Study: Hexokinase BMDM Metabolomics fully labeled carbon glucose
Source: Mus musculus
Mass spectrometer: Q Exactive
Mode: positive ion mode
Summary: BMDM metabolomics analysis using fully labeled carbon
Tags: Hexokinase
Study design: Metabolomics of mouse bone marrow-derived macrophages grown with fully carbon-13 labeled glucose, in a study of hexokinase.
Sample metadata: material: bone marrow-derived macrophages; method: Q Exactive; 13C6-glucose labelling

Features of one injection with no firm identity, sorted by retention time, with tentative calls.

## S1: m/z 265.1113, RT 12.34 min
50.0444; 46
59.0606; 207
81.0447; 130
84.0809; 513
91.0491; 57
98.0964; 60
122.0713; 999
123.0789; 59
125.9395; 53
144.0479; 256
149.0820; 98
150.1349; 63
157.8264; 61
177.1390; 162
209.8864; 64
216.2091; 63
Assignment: By mass alone: 149.0820 C7H9N4+, 122.0713 C6H8N3+, 84.0809 C5H10N+, 81.0447 C4H5N2+, 59.0606 C2H7N2+. Possible markers: 84.0809 (lysine or pipecolate immonium). Candidate ion formulas, none certain: C12H17N4OS+ (72% of fragment height). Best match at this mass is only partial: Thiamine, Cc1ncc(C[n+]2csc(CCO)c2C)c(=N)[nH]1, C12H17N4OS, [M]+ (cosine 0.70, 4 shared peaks).

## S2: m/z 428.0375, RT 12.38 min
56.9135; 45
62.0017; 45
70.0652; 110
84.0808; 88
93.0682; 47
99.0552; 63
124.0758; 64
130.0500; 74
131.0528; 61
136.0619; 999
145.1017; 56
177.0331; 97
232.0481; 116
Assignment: By mass alone: 136.0619 C5H6N5+, 130.0500 C5H8NO3+, 124.0758 C7H10NO+, 84.0808 C5H10N+, 70.0652 C4H8N+. Possible markers: 136.0619 (protonated adenine). Candidate ion formulas, none certain: C10H16N5O10P2+ (79% of fragment height). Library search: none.

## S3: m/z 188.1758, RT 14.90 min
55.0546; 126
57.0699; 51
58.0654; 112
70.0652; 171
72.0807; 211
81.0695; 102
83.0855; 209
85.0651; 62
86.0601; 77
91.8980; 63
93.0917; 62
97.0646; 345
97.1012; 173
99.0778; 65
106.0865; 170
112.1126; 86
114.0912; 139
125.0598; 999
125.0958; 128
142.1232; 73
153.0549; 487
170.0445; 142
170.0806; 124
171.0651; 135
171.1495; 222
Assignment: Losses from the precursor: NH3 to 171.1495. Ion formula probably C9H22N3O+. This spectrum alone may not be enough to confirm it.
